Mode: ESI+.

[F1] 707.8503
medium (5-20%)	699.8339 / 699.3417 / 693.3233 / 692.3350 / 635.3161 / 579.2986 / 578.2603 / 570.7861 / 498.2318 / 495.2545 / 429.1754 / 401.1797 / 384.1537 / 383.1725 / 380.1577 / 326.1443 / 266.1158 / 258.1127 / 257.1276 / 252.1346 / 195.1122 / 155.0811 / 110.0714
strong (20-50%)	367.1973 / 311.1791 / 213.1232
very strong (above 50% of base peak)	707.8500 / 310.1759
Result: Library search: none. No confident formula. By mass alone: 110.0714 C5H8N3+. RT = 1.9 min

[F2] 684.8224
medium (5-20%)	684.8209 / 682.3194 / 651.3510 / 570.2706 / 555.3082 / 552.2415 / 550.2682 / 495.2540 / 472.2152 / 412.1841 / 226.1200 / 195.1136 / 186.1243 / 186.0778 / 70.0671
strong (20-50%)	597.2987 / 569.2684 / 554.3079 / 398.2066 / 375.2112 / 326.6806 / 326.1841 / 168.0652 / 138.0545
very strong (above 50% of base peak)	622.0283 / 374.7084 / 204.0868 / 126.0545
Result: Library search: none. No confident formula. RT = 1.6 min

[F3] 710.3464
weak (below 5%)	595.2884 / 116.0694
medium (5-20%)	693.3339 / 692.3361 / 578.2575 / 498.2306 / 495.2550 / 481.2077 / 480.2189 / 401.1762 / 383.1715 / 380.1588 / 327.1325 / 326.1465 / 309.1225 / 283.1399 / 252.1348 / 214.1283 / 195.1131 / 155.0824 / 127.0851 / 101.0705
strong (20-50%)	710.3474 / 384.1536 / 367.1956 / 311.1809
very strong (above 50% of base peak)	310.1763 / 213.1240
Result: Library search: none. No confident formula. Precursor loses H2O to 692.3361. By mass alone: 101.0705 C4H9N2O+. RT = 1.6 min

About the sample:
Source: Homo sapiens
MS platform: maXis
Study design: Saliva from ten healthy volunteers was collected at nine time points over a day, with some time points taken before and after tooth brushing. The study profiles saliva metabolite variation over time and with brushing.
Material: saliva
Treatment: before tooth brushing
Extract: methanol
Time: time point 1
Project: SEED - Saliva Metabolomics
Repository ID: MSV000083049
